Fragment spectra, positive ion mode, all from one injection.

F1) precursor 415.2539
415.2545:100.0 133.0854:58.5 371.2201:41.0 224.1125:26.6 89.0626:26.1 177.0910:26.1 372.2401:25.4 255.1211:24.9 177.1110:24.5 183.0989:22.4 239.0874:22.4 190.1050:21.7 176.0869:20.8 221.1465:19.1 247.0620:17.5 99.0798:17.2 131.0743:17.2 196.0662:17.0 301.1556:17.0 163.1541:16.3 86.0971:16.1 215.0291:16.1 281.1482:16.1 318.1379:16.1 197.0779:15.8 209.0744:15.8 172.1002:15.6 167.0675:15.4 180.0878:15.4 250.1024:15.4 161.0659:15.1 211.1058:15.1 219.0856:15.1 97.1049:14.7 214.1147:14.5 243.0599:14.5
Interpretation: By mass alone: 86.0971 C5H12N+. Commonly read as 86.0971 (leucine or isoleucine immonium), though other structures fit. No confident formula. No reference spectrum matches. RT 147 s.

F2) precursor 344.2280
327.2015:100.0 [C14H31O8+ (NH3 lost)] 344.2272:20.5 [C14H34NO8+ precursor] 133.0861:19.5 [C6H13O3+] 328.2030:18.2 89.0601:17.5 [C4H9O2+] 177.1138:9.0 181.0488:8.6 153.0531:7.2 185.0827:6.4 283.1764:6.2 [C12H27O7+ (C2H7NO lost)] 239.1492:6.0 [C10H23O6+] 211.1057:5.6 309.1057:5.6 293.0685:5.3 329.2114:5.2 197.0861:5.2 165.0998:5.1 83.0512:4.9 87.0440:4.8 [C4H7O2+] 274.0927:4.6 325.1700:4.6 197.0482:4.4 199.0923:4.4 187.0989:4.4 264.1042:4.2 315.7557:4.2 337.1718:4.2 230.0960:4.1 244.1146:4.1 139.0511:4.1 208.0894:4.1 229.1110:4.1
Interpretation: Best ion formula, uncertain: C14H34NO8+. This ion alone may not settle the call. Confidence 0.82. RT 148 s.

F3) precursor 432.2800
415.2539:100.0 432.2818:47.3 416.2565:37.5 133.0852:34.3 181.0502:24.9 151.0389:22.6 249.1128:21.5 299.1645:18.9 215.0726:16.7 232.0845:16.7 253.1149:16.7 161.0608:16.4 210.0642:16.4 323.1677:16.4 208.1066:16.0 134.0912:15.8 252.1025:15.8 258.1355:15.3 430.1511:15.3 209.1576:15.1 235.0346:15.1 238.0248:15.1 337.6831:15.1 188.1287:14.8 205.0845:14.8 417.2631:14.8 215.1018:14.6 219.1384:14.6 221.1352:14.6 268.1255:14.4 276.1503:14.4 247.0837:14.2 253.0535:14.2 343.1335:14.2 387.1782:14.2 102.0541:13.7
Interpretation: Best ion formula, uncertain: C18H42NO10+. This ion alone may not settle the call. Much of the strong signal is not assigned to this ion. RT 149 s.

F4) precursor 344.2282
327.2002:100.0 [C14H31O8+ (NH3 lost)] 328.2061:25.2 344.2302:20.5 [C14H34NO8+ precursor] 133.0857:20.1 [C6H13O3+ (*CCOCCOCCO)] 177.1106:20.0 89.0579:19.1 185.0816:14.2 [C9H13O4+] 283.1761:13.0 [C12H27O7+ (*OCCOCCOCCOCCOCCOCCO)] 154.0591:12.3 221.1334:11.2 183.1000:9.2 211.0795:8.7 309.1879:8.6 239.1462:8.4 153.0564:8.0 235.0575:7.8 91.0756:7.2 [C4H11O2+ (*CCOCCO)] 253.0849:7.2 232.0119:6.8 325.1120:6.7 213.1092:6.6 258.1068:6.6 220.0398:6.5 246.0879:6.4 161.0658:6.3 165.0896:6.1 211.1172:6.1 [C8H19O6+] 134.0916:6.0 285.1320:6.0 181.0524:5.8 185.0516:5.7 246.1253:5.7 256.1145:5.7 103.0394:5.6 [C4H7O3+] 107.0709:5.6 [C4H11O3+ (*OCCOCCO)] 147.0466:5.6
Interpretation: Likely heptaethylene glycol, OCCOCCOCCOCCOCCOCCOCCO (C14H30O8, [M+NH4]+). A better scan would help confirm this. Confidence 0.82. RT 150 s.
Structure candidates for C14H30O8 [M+NH4]+, most likely first: heptaethylene glycol, OCCOCCOCCOCCOCCOCCOCCO 0.82; not listed 0.18

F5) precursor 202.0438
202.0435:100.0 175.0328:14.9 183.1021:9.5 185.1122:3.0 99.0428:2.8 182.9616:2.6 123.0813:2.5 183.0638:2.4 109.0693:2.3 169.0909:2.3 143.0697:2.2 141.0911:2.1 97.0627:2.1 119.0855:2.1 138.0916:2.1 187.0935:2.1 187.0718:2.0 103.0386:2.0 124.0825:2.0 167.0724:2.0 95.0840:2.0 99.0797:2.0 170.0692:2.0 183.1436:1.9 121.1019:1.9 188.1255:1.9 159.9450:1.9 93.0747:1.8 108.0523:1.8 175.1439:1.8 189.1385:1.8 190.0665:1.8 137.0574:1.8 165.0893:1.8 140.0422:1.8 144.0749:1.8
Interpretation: Tentatively Thiabendazole, c1ccc2[nH]c(-c3cscn3)nc2c1 (C10H7N3S, [M+H]+). RT 150 s.

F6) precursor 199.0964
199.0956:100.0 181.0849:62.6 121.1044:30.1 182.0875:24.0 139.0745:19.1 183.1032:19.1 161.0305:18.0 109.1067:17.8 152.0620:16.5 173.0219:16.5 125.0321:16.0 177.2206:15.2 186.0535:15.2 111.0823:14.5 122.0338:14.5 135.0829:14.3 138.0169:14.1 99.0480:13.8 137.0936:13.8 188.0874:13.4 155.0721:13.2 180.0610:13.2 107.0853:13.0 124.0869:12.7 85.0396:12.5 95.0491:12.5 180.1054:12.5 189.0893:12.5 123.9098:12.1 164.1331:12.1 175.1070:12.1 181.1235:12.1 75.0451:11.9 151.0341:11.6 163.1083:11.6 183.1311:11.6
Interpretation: The ion is C10H15O4+. Much of the strong signal is not assigned to this ion. RT 150 s.

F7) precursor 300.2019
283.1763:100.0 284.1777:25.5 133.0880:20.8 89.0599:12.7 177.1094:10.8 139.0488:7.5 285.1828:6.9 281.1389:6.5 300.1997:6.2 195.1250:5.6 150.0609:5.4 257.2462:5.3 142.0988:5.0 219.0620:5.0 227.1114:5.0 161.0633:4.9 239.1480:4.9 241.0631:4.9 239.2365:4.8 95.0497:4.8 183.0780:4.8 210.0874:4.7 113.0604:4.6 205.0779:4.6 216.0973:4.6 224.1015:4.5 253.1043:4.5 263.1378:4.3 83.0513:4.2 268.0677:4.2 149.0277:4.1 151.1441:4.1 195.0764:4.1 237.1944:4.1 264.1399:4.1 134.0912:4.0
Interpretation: Precursor loses NH3 to 283.1763. By mass alone: 89.0599 C4H9O2+. No confident formula. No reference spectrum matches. RT 151 s.

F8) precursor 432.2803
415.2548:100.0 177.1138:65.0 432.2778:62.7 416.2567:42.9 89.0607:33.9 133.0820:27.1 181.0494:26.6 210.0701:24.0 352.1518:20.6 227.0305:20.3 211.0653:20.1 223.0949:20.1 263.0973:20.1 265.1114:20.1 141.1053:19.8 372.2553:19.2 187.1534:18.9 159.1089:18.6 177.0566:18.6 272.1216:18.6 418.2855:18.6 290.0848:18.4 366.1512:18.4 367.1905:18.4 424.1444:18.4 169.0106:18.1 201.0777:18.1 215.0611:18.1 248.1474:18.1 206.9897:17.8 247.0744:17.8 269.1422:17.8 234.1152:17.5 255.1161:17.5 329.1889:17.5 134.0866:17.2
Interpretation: Best ion formula, uncertain: C18H42NO10+. A better scan would help confirm this. RT 151 s.

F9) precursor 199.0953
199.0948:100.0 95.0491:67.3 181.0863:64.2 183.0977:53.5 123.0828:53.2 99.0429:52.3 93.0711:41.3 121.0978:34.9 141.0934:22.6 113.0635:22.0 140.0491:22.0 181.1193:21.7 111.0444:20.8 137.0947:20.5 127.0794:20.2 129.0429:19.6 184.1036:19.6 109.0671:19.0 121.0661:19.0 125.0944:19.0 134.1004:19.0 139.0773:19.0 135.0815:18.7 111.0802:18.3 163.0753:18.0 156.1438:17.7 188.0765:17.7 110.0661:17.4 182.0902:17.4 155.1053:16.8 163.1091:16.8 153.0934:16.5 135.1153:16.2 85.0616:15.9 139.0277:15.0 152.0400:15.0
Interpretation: Precursor loses CO2 to 155.1053, C2H2O3 to 125.0944. By mass alone: 111.0444 C6H7O2+. No confident formula. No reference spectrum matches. RT 151 s.

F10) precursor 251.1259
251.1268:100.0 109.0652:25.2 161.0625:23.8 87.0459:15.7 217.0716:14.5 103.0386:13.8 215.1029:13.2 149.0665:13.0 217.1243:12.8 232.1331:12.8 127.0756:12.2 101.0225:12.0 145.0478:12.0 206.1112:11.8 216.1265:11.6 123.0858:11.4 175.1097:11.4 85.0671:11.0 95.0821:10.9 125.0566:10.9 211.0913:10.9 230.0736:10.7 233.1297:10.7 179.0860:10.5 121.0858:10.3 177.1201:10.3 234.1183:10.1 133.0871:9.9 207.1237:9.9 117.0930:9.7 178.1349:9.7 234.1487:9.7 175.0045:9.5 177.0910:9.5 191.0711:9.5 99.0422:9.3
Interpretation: Best ion formula, uncertain: C12H20NaO4+. A better scan would help confirm this. RT 151 s.

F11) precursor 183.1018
183.1026:100.0 [C10H15O3+ precursor] 165.0918:37.1 [C10H13O2+ (H2O lost)] 125.0597:32.7 [C7H9O2+ (C3H6O lost)] 137.0960:17.7 [C9H13O+ (CH2O2 lost)] 123.0808:15.6 [C8H11O+ (C2H4O2 lost)] 155.1081:14.1 167.1056:12.0 156.1410:11.5 97.0659:11.2 166.0938:10.4 99.0440:10.0 [C5H7O2+ (C5H8O lost)] 85.0643:8.2 [C5H9O+ (C5H6O2 lost)] 161.0639:6.9 107.0874:6.4 133.0304:6.3 141.0924:6.2 119.0867:6.1 167.0694:6.1 [C9H11O3+ (CH4 lost)] 121.1023:5.5 138.0959:5.4 141.9584:5.4 93.0697:5.2 [C7H9+ (C3H6O3 lost)] 147.0804:5.2 [C10H11O+ (2 H2O lost)] 143.0675:4.9 123.0437:4.6 [C7H7O2+ (C3H8O lost)] 155.0712:4.5 [C8H11O3+ (C2H4 lost)] 126.0680:4.2 170.0603:4.1 141.9852:3.8 145.0168:3.7 172.0580:3.6 82.0633:3.5 167.1447:3.5 124.0826:3.4 150.0464:3.4 156.0594:3.4
Interpretation: C10H15O3+; most likely C10H14O3 as [M+H]+. No structure assigned. A better scan would help confirm this. Confidence 0.79. RT 152 s.
Structure candidates for C10H14O3 [M+H]+, most likely first: Ramulosin, CC1CC2CCCC(O)=C2C(=O)O1 0.13; Salinilactone A, CCCCC(=O)C12CC1COC2=O 0.04; not listed 0.83

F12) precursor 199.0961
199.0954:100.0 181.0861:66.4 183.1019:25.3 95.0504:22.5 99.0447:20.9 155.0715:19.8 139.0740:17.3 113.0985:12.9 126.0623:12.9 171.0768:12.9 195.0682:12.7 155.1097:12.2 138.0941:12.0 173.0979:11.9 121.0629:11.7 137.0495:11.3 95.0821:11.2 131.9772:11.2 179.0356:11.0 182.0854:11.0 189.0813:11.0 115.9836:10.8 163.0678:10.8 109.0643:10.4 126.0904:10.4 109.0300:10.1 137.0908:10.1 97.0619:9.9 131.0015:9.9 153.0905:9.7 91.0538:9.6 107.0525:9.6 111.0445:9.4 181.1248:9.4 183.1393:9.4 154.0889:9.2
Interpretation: Best ion formula, uncertain: C10H15O4+. RT 152 s.

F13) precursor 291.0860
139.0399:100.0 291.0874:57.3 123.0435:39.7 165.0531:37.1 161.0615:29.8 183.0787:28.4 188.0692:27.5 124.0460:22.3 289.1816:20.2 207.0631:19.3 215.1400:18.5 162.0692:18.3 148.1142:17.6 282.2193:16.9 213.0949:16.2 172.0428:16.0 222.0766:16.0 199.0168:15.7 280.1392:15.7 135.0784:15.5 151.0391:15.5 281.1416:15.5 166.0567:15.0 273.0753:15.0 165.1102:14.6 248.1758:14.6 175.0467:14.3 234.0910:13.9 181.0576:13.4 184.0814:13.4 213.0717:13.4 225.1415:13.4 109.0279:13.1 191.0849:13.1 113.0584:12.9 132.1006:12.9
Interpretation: The ion is C15H15O6+. A better scan would help confirm this. Much of the strong signal is not assigned to this ion. RT 152 s.

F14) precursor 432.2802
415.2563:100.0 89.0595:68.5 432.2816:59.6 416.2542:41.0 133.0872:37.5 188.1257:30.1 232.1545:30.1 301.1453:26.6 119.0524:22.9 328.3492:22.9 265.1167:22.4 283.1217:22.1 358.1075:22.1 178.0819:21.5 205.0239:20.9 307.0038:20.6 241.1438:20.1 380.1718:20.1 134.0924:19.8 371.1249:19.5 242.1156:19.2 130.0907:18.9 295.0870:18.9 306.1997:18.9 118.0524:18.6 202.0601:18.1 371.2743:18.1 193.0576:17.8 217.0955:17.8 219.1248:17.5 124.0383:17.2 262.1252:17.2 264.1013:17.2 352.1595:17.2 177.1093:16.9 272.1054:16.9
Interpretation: Best ion formula, uncertain: C18H42NO10+. A better scan would help confirm this. Much of the strong signal is not assigned to this ion. RT 152 s.

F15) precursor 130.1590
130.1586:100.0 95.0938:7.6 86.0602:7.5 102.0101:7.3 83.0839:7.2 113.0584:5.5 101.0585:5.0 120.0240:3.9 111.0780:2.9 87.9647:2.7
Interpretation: Best ion formula, uncertain: C8H20N+. RT 153 s.

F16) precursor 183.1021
183.1019:100.0 [C10H15O3+ precursor] 165.0913:28.1 [C10H13O2+ (H2O lost)] 125.0594:14.6 [C7H9O2+ (C3H6O lost)] 137.0960:8.7 [C9H13O+ (CH2O2 lost)] 123.0806:8.2 [C8H11O+ (C2H4O2 lost)] 167.1079:7.3 161.0648:6.9 166.0963:6.2 156.1380:4.9 109.0639:4.3 [C7H9O+ (C3H6O2 lost)] 127.0768:4.3 99.0431:4.1 [C5H7O2+ (C5H8O lost)] 95.0838:4.1 93.0706:4.0 [C7H9+ (C3H6O3 lost)] 147.0826:3.8 167.0733:3.6 141.9603:3.4 113.0619:3.4 111.0808:2.9 [C7H11O+ (C3H4O2 lost)] 126.0649:2.7 107.0854:2.7 [C8H11+ (C2H4O3 lost)] 155.1076:2.7 [C9H15O2+ (CO lost)] 170.0571:2.4 123.0461:2.3 95.0543:2.2 139.0743:2.1 [C8H11O2+ (C2H4O lost)] 97.0657:2.0 [C6H9O+ (C4H6O2 lost)] 138.1058:1.9 160.0548:1.9 112.0776:1.9 162.0084:1.9 108.0504:1.8 136.1109:1.8 121.1011:1.8 [C9H13+ (CH2O3 lost)] 139.0513:1.8 168.0635:1.8
Interpretation: C10H15O3+; most likely C10H14O3 as [M+H]+. No structure assigned. Confidence 0.88. RT 153 s.

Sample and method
Listed for the study as a whole: Homo sapiens, environmental samples
MS platform: maXis
Study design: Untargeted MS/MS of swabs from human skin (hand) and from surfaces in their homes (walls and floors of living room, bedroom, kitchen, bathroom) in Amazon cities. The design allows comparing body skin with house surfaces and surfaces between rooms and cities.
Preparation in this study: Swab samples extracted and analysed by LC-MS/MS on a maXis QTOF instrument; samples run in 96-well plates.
Sample: material: house floor surface
Title: Amazon skin and environmental samples
